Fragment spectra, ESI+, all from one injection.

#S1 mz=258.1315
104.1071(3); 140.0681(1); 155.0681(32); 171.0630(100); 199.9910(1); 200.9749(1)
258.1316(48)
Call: Candidate ion formulas, none certain: C10H21NNaO5+ (score 0.11, explains 89%). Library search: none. Retention 18 s.

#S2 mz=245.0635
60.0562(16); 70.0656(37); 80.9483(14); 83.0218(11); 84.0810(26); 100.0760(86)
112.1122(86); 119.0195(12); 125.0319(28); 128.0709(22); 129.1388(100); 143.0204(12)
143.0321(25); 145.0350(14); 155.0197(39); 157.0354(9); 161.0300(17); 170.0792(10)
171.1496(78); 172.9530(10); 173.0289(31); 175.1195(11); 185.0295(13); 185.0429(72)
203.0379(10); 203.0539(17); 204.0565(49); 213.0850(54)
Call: Mass differences fit C2H2O to 203.0539, C2H4O2 to 185.0429. Small ions: 70.0656 C4H8N+. Possible markers: 70.0656 (proline immonium). Formula: undetermined. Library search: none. Retention 20 s.

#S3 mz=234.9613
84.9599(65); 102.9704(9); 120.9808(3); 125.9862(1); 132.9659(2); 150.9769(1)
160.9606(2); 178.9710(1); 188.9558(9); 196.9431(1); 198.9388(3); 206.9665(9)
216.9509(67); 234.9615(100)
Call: Reads as inorganic or metal-containing ion. Retention 14 s.

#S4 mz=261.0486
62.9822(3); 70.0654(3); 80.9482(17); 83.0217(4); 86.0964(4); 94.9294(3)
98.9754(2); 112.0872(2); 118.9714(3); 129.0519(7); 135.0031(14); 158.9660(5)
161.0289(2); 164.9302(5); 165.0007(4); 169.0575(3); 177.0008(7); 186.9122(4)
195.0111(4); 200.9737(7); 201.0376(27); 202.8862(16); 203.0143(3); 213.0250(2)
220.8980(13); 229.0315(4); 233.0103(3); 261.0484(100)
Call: Small ions: 112.0872 C5H10N3+, 70.0654 C4H8N+. Formula: undetermined. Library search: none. Retention 18 s.

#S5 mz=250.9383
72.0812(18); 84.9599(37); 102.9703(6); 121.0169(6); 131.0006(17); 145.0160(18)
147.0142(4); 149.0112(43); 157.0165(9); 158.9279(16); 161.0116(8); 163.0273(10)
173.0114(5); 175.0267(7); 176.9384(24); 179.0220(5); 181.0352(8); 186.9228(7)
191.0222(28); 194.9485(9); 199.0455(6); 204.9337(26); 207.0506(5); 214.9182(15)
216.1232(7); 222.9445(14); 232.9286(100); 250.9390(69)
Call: Reads as inorganic or metal-containing ion. This scan alone may not settle the call. Retention 14 s.

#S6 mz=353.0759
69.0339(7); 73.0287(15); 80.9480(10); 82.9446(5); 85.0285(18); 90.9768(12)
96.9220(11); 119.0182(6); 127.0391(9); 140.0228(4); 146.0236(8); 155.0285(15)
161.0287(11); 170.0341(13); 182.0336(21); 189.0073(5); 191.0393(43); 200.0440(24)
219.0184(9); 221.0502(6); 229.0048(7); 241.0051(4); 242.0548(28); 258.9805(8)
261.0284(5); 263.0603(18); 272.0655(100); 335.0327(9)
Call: Small ions: 127.0391 C6H7O3+, 85.0285 C4H5O2+, 73.0287 C3H5O2+, 69.0339 C4H5O+. Formula: undetermined. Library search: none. Retention 15 s.

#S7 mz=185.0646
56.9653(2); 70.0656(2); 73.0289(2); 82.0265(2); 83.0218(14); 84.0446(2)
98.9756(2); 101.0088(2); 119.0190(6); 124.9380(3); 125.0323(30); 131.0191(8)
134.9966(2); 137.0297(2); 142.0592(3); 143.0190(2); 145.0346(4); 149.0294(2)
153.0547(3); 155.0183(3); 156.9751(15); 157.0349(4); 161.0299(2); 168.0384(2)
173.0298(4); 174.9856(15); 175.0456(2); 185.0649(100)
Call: Ion formula C4H10N4NaO3+; adduct and structure open. This scan alone may not settle the call. Retention 20 s.

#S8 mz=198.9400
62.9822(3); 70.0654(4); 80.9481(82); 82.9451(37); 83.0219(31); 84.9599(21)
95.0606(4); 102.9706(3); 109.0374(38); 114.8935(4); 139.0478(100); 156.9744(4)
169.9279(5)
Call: Reads as inorganic or metal-containing ion. Retention 16 s.

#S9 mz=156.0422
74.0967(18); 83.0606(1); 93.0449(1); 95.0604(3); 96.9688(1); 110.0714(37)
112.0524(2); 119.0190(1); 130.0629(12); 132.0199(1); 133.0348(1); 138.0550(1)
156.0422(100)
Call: Formula: undetermined. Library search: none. Retention 17 s.

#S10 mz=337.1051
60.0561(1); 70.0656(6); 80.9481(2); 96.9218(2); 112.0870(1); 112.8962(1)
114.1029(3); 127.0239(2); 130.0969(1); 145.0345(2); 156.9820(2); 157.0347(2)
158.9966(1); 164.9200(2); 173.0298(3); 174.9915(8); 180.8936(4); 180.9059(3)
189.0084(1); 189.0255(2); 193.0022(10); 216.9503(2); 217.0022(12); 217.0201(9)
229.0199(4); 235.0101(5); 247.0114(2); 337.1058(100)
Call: Small ions: 114.1029 C5H12N3+, 112.0870 C5H10N3+, 70.0656 C4H8N+. Possible markers: 70.0656 (proline immonium). Formula: undetermined. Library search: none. Retention 18 s.

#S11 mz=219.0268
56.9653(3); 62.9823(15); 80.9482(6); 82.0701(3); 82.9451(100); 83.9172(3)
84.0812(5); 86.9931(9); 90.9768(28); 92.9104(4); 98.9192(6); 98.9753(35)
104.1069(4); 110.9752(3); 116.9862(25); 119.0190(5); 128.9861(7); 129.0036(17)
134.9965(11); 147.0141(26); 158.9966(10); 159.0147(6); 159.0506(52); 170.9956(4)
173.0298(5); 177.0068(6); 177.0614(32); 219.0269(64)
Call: Best ion formula, uncertain: C9H8NaO5+. Another ion of the same compound would help confirm this. Some main peaks are unassigned, so the spectrum may be mixed. Retention 16 s.

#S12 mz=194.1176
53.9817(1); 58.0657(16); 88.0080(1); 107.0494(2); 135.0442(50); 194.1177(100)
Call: Likely formula C11H16NO2 ([M]+, ion C11H16NO2+). Retention 3 s.
Chance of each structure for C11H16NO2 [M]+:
  (4-carboxyphenyl)methyl-trimethylazanium, C[N+](C)(C)Cc1ccc(C(=O)O)cc1 52%
  (3-carboxyphenyl)methyl-trimethylazanium, C[N+](C)(C)Cc1cccc(C(=O)O)c1 6%
  not listed 42%
Annotated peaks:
  58.0657: C3H8N+
  107.0494: C7H7O+ (C4H9NO lost)
  135.0442: C8H7O2+ (C3H9N lost)
  194.1177: C11H16NO2+ precursor

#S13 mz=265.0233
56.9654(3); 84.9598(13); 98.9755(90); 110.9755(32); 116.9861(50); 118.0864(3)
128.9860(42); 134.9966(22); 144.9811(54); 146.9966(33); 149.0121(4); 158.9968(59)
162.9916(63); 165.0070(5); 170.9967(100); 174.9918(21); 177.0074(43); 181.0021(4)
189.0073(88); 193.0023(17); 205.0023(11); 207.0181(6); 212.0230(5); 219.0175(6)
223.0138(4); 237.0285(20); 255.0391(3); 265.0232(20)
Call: Reads as calcium adduct ion (CaC7H13O8+). Retention 19 s.

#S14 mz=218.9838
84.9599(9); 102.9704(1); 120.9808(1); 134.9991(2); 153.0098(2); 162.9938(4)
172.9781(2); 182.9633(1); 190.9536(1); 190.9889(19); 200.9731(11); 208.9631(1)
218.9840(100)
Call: Reads as calcium adduct ion (CaC8H5NO4+). Retention 14 s.

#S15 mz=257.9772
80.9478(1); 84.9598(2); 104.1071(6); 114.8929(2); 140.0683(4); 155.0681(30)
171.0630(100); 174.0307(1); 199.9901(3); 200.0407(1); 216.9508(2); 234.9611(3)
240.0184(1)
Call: Reads as inorganic or metal-containing ion. This scan alone may not settle the call. Retention 15 s.

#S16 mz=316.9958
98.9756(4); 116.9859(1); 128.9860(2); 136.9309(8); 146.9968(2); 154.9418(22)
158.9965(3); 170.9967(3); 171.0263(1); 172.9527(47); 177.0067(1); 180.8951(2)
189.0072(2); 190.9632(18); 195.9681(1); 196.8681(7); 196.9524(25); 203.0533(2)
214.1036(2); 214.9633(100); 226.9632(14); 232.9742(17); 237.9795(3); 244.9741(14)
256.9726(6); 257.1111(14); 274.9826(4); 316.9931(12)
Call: Reads as inorganic or metal-containing ion. Retention 21 s.

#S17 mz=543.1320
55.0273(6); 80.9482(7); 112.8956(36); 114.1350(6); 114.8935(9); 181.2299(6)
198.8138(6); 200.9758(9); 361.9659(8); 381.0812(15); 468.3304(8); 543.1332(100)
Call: Best ion formula, uncertain: C21H28NaO15+. This scan alone may not settle the call. Retention 18 s.

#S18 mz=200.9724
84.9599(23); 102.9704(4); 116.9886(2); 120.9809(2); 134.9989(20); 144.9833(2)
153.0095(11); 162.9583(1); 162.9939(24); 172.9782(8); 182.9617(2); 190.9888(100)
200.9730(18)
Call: Reads as calcium adduct ion (CaC8H3NO3+). Retention 14 s.

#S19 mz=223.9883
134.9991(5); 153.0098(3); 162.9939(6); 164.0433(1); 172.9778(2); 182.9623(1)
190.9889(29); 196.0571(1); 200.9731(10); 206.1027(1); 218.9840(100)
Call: Reads as metal adduct ion. Retention 14 s.

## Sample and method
Sample origin: Homo sapiens
Instrument: Q Exactive
Clinical group: Staphylococcus aureus device infection
Extract: ethanol-water (1:1)
Treatment: bacteriophage therapy with antibiotics
Material: skin swab
Method: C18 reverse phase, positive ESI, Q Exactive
Time: day 5
Data set: Bacteriophage
